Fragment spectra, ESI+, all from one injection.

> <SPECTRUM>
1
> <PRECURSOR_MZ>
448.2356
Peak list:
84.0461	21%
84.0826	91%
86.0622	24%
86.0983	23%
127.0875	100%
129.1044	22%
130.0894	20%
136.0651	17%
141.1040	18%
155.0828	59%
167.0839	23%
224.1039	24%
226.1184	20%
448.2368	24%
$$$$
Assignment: No formula scored well. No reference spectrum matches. RT 132 s.

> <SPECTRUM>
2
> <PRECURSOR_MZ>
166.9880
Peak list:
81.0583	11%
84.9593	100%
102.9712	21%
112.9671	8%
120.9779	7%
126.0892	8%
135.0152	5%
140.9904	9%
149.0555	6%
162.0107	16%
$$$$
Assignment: Likely inorganic or metal-containing ion. RT 128 s.

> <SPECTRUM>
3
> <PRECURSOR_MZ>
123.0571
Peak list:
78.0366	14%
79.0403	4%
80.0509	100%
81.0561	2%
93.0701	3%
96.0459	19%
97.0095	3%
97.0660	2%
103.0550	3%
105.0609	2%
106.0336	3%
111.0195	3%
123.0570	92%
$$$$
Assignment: Precursor loses HCN to 96.0459, HNCO to 80.0509, CH3NO to 78.0366. Low-mass fragments fit 96.0459 C5H6NO+, 80.0509 C5H6N+. No formula scored well. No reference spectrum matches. RT 69 s.

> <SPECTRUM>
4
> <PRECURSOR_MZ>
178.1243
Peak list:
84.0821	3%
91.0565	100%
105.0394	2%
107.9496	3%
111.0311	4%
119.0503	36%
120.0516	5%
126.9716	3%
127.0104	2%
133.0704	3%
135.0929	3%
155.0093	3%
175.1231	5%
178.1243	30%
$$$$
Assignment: Precursor loses C3H9N to 119.0503. Composition C11H16NO+; not identified further. This scan alone may not settle the call. Some main peaks are unassigned, so the spectrum may be mixed. RT 133 s.

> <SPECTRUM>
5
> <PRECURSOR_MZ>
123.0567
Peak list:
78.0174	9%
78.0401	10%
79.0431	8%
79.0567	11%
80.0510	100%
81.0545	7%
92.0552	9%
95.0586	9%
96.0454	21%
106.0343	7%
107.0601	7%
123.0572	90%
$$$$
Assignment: Precursor loses HCN to 96.0454, HNCO to 80.0510. Low-mass fragments fit 96.0454 C5H6NO+, 80.0510 C5H6N+. No formula scored well. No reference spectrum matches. RT 91 s.

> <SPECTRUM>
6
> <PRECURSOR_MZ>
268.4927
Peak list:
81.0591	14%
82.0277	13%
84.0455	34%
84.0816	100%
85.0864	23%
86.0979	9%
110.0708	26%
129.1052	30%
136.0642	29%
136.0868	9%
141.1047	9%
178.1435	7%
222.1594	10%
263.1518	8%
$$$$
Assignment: No formula scored well. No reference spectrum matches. RT 130 s.

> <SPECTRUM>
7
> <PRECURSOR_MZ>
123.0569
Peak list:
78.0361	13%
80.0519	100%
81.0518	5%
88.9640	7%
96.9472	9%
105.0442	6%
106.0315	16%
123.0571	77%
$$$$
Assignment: Precursor loses HNCO to 80.0519, CH3NO to 78.0361. No formula scored well. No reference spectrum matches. RT 128 s.

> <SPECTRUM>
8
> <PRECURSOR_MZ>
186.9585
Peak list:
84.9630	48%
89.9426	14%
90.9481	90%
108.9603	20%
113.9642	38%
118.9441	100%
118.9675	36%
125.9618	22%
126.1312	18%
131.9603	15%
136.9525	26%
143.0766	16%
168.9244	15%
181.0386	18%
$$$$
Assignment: Likely inorganic or metal-containing ion. This scan alone may not settle the call. RT 105 s.

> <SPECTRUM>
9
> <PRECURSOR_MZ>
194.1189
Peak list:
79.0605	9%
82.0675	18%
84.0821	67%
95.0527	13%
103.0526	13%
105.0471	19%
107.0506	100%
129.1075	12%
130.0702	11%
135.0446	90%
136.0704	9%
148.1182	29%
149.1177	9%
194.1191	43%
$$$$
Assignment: Precursor loses C3H9N to 135.0446. Likely formula C11H15NO2 ([M+H]+, ion C11H16NO2+). RT 132 s.

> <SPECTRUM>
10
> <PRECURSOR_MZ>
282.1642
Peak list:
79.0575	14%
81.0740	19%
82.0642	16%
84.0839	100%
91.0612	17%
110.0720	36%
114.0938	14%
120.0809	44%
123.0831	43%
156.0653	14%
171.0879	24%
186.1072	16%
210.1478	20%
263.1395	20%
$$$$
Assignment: Low-mass fragments fit 120.0809 C8H10N+. No formula scored well. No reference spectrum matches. RT 137 s.

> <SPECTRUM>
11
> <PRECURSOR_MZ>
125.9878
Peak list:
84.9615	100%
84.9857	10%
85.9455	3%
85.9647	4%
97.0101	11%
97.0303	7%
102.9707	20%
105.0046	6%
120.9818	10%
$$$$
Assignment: Likely inorganic or metal-containing ion. RT 59 s.

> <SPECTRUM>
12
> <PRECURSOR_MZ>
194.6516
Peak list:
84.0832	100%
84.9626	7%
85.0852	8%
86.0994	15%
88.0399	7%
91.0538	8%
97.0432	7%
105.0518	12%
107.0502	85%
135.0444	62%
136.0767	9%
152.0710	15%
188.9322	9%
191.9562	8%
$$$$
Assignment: No formula scored well. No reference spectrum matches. RT 130 s.

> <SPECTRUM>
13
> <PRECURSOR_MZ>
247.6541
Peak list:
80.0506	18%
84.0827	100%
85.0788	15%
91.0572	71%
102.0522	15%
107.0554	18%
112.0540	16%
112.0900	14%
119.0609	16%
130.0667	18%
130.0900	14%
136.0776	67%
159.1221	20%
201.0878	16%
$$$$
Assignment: No formula scored well. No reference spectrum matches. RT 135 s.

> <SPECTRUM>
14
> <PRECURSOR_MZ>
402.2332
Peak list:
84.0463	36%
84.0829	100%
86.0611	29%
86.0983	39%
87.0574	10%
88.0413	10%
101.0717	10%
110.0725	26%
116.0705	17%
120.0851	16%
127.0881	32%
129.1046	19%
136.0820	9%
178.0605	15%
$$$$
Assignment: Low-mass fragments fit 127.0881 C6H11N2O+, 116.0705 C5H10NO2+, 86.0611 C4H8NO+. No formula scored well. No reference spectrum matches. RT 132 s.

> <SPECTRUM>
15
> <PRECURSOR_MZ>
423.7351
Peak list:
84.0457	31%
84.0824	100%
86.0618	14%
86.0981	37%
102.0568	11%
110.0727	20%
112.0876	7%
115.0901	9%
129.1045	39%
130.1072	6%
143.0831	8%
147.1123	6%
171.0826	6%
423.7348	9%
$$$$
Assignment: Low-mass fragments fit 147.1123 C6H15N2O2+, 84.0457 C4H6NO+. No formula scored well. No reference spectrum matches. RT 136 s.

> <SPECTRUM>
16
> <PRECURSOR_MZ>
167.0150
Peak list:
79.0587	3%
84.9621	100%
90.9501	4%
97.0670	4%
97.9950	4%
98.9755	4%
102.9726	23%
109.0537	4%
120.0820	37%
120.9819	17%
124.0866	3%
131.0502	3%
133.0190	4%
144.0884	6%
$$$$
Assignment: Likely inorganic or metal-containing ion. RT 95 s.

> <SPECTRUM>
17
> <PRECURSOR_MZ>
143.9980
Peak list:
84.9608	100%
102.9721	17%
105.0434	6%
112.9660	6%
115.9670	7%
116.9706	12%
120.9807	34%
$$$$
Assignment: Likely inorganic or metal-containing ion. RT 88 s.

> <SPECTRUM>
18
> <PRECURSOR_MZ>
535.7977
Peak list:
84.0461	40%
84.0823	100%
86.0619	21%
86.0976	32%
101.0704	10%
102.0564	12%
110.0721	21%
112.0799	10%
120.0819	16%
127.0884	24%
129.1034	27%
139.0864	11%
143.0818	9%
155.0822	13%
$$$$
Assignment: Low-mass fragments fit 129.1034 C6H13N2O+, 86.0976 C5H12N+, 84.0823 C5H10N+. No formula scored well. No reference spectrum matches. RT 135 s.

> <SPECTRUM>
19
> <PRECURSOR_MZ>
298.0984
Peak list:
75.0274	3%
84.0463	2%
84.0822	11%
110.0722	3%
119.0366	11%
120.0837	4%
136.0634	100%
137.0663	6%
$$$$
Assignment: [M+H]+ of C11H15N5O3S; probably 5'-methylthioadenosine, CSCC1OC(n2cnc3c(N)ncnc32)C(O)C1O or a near isomer. Class: 5'-deoxyribonucleosides. RT 134 s.
Possible structures for C11H15N5O3S [M+H]+ (probability): 5'-methylthioadenosine, CSCC1OC(n2cnc3c(N)ncnc32)C(O)C1O, p=0.38 | none of these, p=0.62

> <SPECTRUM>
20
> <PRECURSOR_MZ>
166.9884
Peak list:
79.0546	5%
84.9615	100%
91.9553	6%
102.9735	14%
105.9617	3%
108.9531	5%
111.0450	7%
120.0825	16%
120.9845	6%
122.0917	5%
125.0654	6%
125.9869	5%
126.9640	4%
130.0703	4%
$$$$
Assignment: Likely inorganic or metal-containing ion. RT 96 s.

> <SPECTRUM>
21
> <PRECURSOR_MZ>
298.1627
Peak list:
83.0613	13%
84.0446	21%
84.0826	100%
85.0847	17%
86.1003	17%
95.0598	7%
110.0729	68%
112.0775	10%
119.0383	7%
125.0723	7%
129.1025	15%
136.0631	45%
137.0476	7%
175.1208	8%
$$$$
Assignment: Ion formula probably C13H25NNaO5+. This ion alone may not settle the call. Some main peaks are unassigned, so the spectrum may be mixed. RT 132 s.

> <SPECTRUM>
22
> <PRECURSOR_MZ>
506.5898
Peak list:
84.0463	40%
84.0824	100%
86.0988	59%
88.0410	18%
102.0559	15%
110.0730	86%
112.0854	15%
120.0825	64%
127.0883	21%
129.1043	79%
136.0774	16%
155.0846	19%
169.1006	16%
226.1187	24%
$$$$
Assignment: Low-mass fragments fit 102.0559 C4H8NO2+. No formula scored well. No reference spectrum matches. RT 138 s.

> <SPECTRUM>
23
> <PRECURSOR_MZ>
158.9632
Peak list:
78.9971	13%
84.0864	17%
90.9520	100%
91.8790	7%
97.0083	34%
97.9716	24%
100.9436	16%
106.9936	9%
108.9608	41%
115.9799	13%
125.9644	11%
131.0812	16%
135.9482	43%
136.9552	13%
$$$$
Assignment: Likely inorganic or metal-containing ion. This scan alone may not settle the call. RT 116 s.

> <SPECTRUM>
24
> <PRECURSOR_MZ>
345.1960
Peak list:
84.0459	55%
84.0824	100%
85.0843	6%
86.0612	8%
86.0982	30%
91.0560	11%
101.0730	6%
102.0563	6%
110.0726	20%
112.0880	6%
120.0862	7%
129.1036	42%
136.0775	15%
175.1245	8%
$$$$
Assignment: Low-mass fragments fit 129.1036 C6H13N2O+, 86.0612 C4H8NO+, 84.0459 C4H6NO+. No formula scored well. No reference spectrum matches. RT 134 s.

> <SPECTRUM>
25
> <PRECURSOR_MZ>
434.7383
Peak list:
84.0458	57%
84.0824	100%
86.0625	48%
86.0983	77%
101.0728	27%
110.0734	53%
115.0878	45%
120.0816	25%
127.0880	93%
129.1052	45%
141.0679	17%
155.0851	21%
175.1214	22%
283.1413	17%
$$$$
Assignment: Low-mass fragments fit 127.0880 C6H11N2O+, 115.0878 C5H11N2O+, 84.0458 C4H6NO+. No formula scored well. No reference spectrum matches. RT 134 s.

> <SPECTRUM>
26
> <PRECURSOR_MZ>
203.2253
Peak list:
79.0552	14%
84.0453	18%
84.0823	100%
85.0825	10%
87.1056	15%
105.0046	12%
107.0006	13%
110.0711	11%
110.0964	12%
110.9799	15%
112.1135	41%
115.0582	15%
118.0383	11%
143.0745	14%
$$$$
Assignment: Ion formula probably C10H27N4+. This scan alone may not settle the call. Some main peaks are unassigned, so the spectrum may be mixed. RT 131 s.

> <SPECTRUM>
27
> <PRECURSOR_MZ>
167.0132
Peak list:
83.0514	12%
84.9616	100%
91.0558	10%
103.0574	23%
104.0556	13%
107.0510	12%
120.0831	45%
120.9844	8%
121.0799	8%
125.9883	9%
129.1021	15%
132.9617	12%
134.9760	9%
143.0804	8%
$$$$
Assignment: Reads as calcium adduct ion (CaC5H7N2O2+). This scan alone may not settle the call. RT 86 s.

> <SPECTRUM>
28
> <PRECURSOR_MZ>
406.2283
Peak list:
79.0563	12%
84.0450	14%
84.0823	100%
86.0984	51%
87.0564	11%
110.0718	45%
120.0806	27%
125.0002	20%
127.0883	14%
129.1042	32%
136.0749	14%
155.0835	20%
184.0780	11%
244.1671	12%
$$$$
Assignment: Low-mass fragments fit 87.0564 C3H7N2O+, 84.0823 C5H10N+, 84.0450 C4H6NO+. No formula scored well. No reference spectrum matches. RT 136 s.

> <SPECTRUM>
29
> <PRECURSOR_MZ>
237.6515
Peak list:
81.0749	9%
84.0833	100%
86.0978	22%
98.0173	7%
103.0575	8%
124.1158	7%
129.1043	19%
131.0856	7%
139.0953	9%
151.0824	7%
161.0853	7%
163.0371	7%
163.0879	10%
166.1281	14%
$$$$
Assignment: No formula scored well. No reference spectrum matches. RT 135 s.

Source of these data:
Sample origin: Mus musculus
Acquired on: maXis
Study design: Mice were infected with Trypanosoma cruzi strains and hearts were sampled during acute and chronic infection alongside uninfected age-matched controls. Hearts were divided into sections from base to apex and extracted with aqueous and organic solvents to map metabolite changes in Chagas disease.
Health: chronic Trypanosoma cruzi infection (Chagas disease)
Material: heart tissue
Dataset: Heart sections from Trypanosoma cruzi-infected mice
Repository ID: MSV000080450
